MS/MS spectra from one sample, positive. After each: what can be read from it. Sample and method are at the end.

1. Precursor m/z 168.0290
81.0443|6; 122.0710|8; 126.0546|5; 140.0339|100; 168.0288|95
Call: Likely formula C7H5NO4 ([M+H]+, ion C7H6NO4+). Confidence 0.86. RT 1.1 min.
Annotated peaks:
- 140.0339: C6H6NO3+ (CO lost)
- 168.0288: C7H6NO4+ precursor
Candidates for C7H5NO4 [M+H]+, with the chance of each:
- 2,6-Pyridinedicarboxylic acid, O=C(O)c1cccc(C(=O)O)n1, p=0.13
- Lutidinic acid, O=C(O)c1ccnc(C(=O)O)c1, p=0.09
- Dinicotinic acid, O=C(O)c1cncc(C(=O)O)c1, p=0.04
- 6-formyl-4-oxo-1H-pyridine-2-carboxylic acid, O=Cc1cc(=O)cc(C(=O)O)[nH]1, p=0.04
- not listed, p=0.70

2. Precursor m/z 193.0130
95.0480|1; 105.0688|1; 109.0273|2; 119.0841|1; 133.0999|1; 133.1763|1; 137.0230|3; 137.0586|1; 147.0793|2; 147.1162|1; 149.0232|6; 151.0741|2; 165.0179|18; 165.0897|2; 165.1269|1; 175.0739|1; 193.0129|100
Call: Likely formula C9H4O5 ([M+H]+, ion C9H5O5+). Confidence 0.74. RT 2.7 min.
Annotated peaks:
- 109.0273: C6H5O2+ (C3O3 lost)
- 137.0230: C7H5O3+ (C2O2 lost)
- 149.0232: C8H5O3+ (CO2 lost)
- 165.0179: C8H5O4+ (CO lost)
- 193.0129: C9H5O5+ precursor
Candidates, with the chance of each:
- Trimellitic anhydride, O=C(O)c1ccc2c(c1)C(=O)OC2=O as [M+H]+, p=0.07
- 1,2,4-Benzenetricarboxylic acid, O=C(O)c1ccc(C(=O)O)c(C(=O)O)c1 as [M+H-H2O]+, p=0.07
- 3H-furo[3,4-f][1,2]benzodioxole-5,7-dione, O=C1OC(=O)c2cc3c(cc21)COO3 as [M+H]+, p=0.07
- 2-hydroxy-5,6-dioxo-1-benzofuran-3-carbaldehyde, O=Cc1c(O)oc2c1=CC(=O)C(=O)C=2 as [M+H]+, p=0.06
- 4-hydroxycyclohepta[c]furan-1,3,5-trione, O=C1OC(=O)c2c1cccc(=O)c2O as [M+H]+, p=0.05
- not listed, p=0.68

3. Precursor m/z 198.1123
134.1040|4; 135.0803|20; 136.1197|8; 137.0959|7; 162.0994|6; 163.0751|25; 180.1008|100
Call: Likely formula C10H15NO3 ([M+H]+, ion C10H16NO3+). Confidence 0.75. RT 6.6 min.
Annotated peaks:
- 135.0803: C9H11O+ (CH5NO2 lost)
- 137.0959: C9H13O+ (CH3NO2 lost)
- 163.0751: C10H11O2+ (H2O + NH3 lost)
- 180.1008: C10H14NO2+ (H2O lost)

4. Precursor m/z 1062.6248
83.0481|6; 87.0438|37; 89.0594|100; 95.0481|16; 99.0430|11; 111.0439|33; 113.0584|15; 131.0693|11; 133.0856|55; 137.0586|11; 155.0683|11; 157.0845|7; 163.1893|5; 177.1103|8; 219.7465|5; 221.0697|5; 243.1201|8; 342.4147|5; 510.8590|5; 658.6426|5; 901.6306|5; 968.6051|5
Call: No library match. Formula: undetermined. Low-mass fragments fit 133.0856 C6H13O3+, 111.0439 C6H7O2+, 89.0594 C4H9O2+, 87.0438 C4H7O2+. Often a marker: 133.0856 (polyethylene glycol unit), 89.0594 (polyethylene glycol unit); isomers are possible. RT 8.5 min.

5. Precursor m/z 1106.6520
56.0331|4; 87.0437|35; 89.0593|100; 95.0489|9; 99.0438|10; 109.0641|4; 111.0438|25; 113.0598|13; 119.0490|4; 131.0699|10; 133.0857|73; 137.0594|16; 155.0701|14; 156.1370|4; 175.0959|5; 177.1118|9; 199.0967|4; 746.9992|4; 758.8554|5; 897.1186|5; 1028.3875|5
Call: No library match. Formula: undetermined. Low-mass fragments fit 155.0701 C8H11O3+, 137.0594 C8H9O2+, 133.0857 C6H13O3+, 131.0699 C6H11O3+, 113.0598 C6H9O2+, 111.0438 C6H7O2+, 99.0438 C5H7O2+, 95.0489 C6H7O+, 89.0593 C4H9O2+, 87.0437 C4H7O2+. Often a marker: 133.0857 (polyethylene glycol unit), 89.0593 (polyethylene glycol unit); isomers are possible. RT 8.6 min.

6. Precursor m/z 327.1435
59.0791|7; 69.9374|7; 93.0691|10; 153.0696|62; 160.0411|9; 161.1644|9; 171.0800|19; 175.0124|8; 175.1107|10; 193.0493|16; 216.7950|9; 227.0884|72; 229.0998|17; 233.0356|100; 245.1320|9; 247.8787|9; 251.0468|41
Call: Ion formula probably C16H23O7+. This ion alone may not settle the call. RT 9.8 min.

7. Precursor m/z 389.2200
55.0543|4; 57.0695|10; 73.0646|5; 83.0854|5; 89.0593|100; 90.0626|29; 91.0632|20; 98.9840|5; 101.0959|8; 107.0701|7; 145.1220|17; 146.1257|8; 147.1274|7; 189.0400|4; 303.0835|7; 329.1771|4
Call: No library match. Formula: undetermined. Low-mass fragments fit 145.1220 C8H17O2+, 107.0701 C4H11O3+, 101.0959 C6H13O+, 89.0593 C4H9O2+, 73.0646 C4H9O+, 57.0695 C4H9+. Often a marker: 89.0593 (polyethylene glycol unit); isomers are possible. RT 13.6 min.

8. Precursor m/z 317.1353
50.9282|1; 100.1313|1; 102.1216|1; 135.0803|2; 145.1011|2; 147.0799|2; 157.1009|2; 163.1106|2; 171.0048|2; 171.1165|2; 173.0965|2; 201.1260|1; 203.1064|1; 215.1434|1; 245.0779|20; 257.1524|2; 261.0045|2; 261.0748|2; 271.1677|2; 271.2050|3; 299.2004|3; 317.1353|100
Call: Ion formula probably C16H22NaO5+. Confidence 0.83. RT 14.5 min.
Annotated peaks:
- 135.0803: C9H11O+ (C7H11NaO4 lost)
- 145.1011: C11H13+ (C5H9NaO5 lost)
- 147.0799: C10H11O+ (C6H11NaO4 lost)
- 157.1009: C12H13+ (C4H9NaO5 lost)
- 163.1106: C11H15O+ (C5H7NaO4 lost)
- 171.1165: C13H15+ (C3H7NaO5 lost)
- 173.0965: C12H13O+ (C4H9NaO4 lost)
- 201.1260: C14H17O+ (C2H5NaO4 lost)
- 203.1064: C13H15O2+ (C3H7NaO3 lost)
- 215.1434: C15H19O+ (CH3NaO4 lost)
- 245.0779: C12H14NaO4+ (C4H8O lost)
- 317.1353: C16H22NaO5+ precursor

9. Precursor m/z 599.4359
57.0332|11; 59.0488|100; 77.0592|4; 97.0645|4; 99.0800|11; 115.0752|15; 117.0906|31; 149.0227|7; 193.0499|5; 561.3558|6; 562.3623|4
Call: [M+H]+ of C30H62O11; best candidate, uncertain: PPG (10), CC(O)COC(C)COC(C)COC(C)COC(C)COC(C)COC(C)COC(C)COC(C)COC(C)CO. Confidence 0.70. RT 15.8 min.
Annotated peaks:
- 57.0332: C3H5O+
- 59.0488: C3H7O+
- 77.0592: C3H9O2+
- 97.0645: C6H9O+
- 99.0800: C6H11O+
- 115.0752: C6H11O2+
- 117.0906: C6H13O2+
- 149.0227: C8H5O3+
- 193.0499: C10H9O4+
Candidates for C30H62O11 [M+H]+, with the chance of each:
- PPG (10), CC(O)COC(C)COC(C)COC(C)COC(C)COC(C)COC(C)COC(C)COC(C)COC(C)CO, p=0.70
- CC(O)COC(C)COC(C)COC(C)COC(C)COCC(C)OCC(C)OCC(C)OCC(C)OCC(C)O, p=0.05
- not listed, p=0.25

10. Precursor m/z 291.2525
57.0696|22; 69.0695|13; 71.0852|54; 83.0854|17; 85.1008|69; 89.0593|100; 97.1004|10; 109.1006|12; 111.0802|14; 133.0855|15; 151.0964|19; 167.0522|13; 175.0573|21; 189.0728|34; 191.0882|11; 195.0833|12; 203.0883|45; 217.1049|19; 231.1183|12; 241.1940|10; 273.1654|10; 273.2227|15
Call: Likely formula C16H34O4 ([M+H]+, ion C16H35O4+). Confidence 0.84. RT 17.9 min.
Annotated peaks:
- 57.0696: C4H9+
- 69.0695: C5H9+
- 71.0852: C5H11+
- 83.0854: C6H11+
- 85.1008: C6H13+
- 97.1004: C7H13+ (C9H22O4 lost)
- 109.1006: C8H13+ (C8H22O4 lost)
- 111.0802: C7H11O+ (C9H24O3 lost)
- 151.0964: C6H15O4+ (C10H20 lost)
Candidates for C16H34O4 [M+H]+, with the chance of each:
- 2-[2-(2-decoxyethoxy)ethoxy]ethanol, CCCCCCCCCCOCCOCCOCCO, p=0.30
- 2-[2-[2-(6-ethyloctoxy)ethoxy]ethoxy]ethanol, CCC(CC)CCCCCOCCOCCOCCO, p=0.04
- 2-[2-[2-(3-methylnonoxy)ethoxy]ethoxy]ethanol, CCCCCCC(C)CCOCCOCCOCCO, p=0.04
- 2-[2-(2-decan-2-yloxyethoxy)ethoxy]ethanol, CCCCCCCCC(C)OCCOCCOCCO, p=0.03
- not listed, p=0.59

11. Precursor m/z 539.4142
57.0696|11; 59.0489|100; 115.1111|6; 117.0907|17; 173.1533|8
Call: Likely formula C28H58O9 ([M+H]+, ion C28H59O9+). Likely class: Organooxygen compounds. Confidence 0.90. RT 19.1 min.
Annotated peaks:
- 57.0696: C4H9+
- 59.0489: C3H7O+
- 115.1111: C7H15O+
- 117.0907: C6H13O2+
- 173.1533: C10H21O2+

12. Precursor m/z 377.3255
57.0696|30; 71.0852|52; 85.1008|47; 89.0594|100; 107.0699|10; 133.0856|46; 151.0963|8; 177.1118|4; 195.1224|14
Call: Tentatively 2-[2-[2-(2-tridecoxyethoxy)ethoxy]ethoxy]ethanol, CCCCCCCCCCCCCOCCOCCOCCOCCO or a related isomer (C21H44O5, [M+H]+). Confidence 0.50. RT 19.8 min.
Annotated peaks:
- 57.0696: C4H9+
- 71.0852: C5H11+
- 85.1008: C6H13+
- 107.0699: C4H11O3+
- 151.0963: C6H15O4+
- 195.1224: C8H19O5+ (C13H26 lost)
Candidates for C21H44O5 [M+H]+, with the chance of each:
- 2-[2-[2-(2-tridecoxyethoxy)ethoxy]ethoxy]ethanol, CCCCCCCCCCCCCOCCOCCOCCOCCO, p=0.50
- not listed, p=0.50

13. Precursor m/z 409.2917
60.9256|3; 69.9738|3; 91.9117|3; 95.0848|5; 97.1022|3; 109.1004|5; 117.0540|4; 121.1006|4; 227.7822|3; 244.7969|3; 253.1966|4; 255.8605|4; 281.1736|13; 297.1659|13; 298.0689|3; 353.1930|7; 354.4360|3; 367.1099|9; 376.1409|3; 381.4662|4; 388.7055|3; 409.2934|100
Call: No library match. Formula: undetermined. Low-mass fragments fit 121.1006 C9H13+, 117.0540 C5H9O3+. RT 20.2 min.

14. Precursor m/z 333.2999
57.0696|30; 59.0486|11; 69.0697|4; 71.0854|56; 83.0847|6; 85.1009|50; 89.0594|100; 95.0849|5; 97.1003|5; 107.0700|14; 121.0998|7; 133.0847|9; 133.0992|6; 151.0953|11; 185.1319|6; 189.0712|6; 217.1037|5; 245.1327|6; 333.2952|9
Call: Tentatively 2-[2-(2-tridecoxyethoxy)ethoxy]ethanol, CCCCCCCCCCCCCOCCOCCOCCO or a related isomer (C19H40O4, [M+H]+). Confidence 0.61. RT 20.4 min.
Annotated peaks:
- 57.0696: C4H9+
- 59.0486: C3H7O+
- 69.0697: C5H9+
- 71.0854: C5H11+
- 83.0847: C6H11+
- 85.1009: C6H13+
- 95.0849: C7H11+
- 97.1003: C7H13+
- 107.0700: C4H11O3+
- 151.0953: C6H15O4+ (C13H26 lost)
- 333.2952: C19H41O4+ precursor
Candidates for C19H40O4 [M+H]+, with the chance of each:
- 2-[2-(2-tridecoxyethoxy)ethoxy]ethanol, CCCCCCCCCCCCCOCCOCCOCCO, p=0.61
- 2-[2-[2-(11-methyldodecoxy)ethoxy]ethoxy]ethanol, CC(C)CCCCCCCCCCOCCOCCOCCO, p=0.04
- not listed, p=0.35

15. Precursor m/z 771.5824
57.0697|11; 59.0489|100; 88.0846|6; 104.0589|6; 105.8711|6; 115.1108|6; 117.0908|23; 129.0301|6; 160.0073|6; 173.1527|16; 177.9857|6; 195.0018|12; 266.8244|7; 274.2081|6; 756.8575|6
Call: Ion formula probably C40H83O13+. This ion alone may not settle the call. Confidence 0.84. RT 20.8 min.
Annotated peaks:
- 57.0697: C4H9+
- 59.0489: C3H7O+
- 115.1108: C7H15O+
- 117.0908: C6H13O2+
- 173.1527: C10H21O2+

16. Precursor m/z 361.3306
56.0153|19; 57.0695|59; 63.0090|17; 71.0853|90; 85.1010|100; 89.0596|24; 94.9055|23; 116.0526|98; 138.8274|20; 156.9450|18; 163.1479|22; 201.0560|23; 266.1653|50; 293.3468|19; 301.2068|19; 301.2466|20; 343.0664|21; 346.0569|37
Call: Ion formula probably C21H45O4+. RT 21.4 min.

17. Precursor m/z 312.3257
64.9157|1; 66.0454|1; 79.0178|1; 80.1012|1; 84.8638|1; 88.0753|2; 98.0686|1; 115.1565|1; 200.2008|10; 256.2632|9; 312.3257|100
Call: Likely formula C20H41NO ([M+H]+, ion C20H42NO+). Confidence 0.79. RT 21.7 min.
Annotated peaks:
- 88.0753: C4H10NO+
- 200.2008: C12H26NO+ (C8H16 lost)
- 256.2632: C16H34NO+ (C4H8 lost)
- 312.3257: C20H42NO+ precursor
Candidates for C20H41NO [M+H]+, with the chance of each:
- Palmitamide, N-isobutyl-, CCCCCCCCCCCCCCCC(=O)NCC(C)C, p=0.08
- N-butyl-N-octyloctanamide, CCCCCCCCN(CCCC)C(=O)CCCCCCC, p=0.04
- N-butylhexadecanamide, CCCCCCCCCCCCCCCC(=O)NCCCC, p=0.03
- not listed, p=0.85

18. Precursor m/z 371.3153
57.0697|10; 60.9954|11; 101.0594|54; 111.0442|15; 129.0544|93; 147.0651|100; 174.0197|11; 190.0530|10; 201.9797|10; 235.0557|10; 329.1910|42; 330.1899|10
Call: Likely Di(2-ethylhexyl) adipate, CCCCC(CC)COC(=O)CCCCC(=O)OCC(CC)CCCC (C22H42O4, [M+H]+). Confidence 0.85. RT 22.1 min.
Annotated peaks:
- 57.0697: C4H9+ from *CCCC
- 101.0594: C5H9O2+
- 111.0442: C6H7O2+
- 129.0544: C6H9O3+
- 147.0651: C6H11O4+
Candidates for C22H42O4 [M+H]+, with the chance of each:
- Di(2-ethylhexyl) adipate, CCCCC(CC)COC(=O)CCCCC(=O)OCC(CC)CCCC, p=0.85
- not listed, p=0.15

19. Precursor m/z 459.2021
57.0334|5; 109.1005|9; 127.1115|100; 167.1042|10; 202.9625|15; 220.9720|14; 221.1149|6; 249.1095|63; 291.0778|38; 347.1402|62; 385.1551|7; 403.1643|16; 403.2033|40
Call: Likely formula C20H36O8S ([M+Na]+, ion C20H36NaO8S+). Confidence 0.85. RT 22.5 min.
Annotated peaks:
- 57.0334: C3H5O+
- 109.1005: C8H13+
- 127.1115: C8H15O+
- 167.1042: C8H16NaO2+
- 202.9625: C4H4NaO6S+
- 220.9720: C4H6NaO7S+
- 221.1149: C11H18NaO3+
- 249.1095: C12H18NaO4+

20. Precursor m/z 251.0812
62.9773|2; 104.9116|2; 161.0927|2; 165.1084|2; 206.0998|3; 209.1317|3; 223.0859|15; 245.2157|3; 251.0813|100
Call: Ion formula probably C15H11N2O2+. RT 22.8 min.

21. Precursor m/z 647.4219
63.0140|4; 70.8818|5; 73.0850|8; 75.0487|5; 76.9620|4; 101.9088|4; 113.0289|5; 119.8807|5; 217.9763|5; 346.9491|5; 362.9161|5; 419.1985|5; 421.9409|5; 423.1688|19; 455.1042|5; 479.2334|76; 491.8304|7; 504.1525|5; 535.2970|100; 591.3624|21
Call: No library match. Candidate ion formulas, none certain: C41H60O4P+ (33% of fragment height). RT 23.7 min.

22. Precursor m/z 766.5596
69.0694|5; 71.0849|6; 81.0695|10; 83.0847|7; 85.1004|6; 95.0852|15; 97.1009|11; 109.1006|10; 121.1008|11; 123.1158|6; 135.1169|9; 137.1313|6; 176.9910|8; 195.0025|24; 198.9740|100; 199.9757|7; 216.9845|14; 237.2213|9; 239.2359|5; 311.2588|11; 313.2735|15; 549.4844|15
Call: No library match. Formula: undetermined. Low-mass fragments fit 135.1169 C10H15+, 121.1008 C9H13+, 109.1006 C8H13+, 97.1009 C7H13+, 95.0852 C7H11+, 81.0695 C6H9+, 71.0849 C5H11+, 69.0694 C5H9+. RT 24.8 min.

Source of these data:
Source given for the study: environmental samples
Mass spectrometer: Q Exactive
Study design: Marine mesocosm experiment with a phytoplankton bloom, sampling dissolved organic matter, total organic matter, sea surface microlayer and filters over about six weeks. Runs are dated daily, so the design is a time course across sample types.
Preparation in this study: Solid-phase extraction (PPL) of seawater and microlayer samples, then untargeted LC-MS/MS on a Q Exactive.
Material: filter
Extract: solid-phase extraction (PPL)
Setting: seaspray mesocosm
Dataset: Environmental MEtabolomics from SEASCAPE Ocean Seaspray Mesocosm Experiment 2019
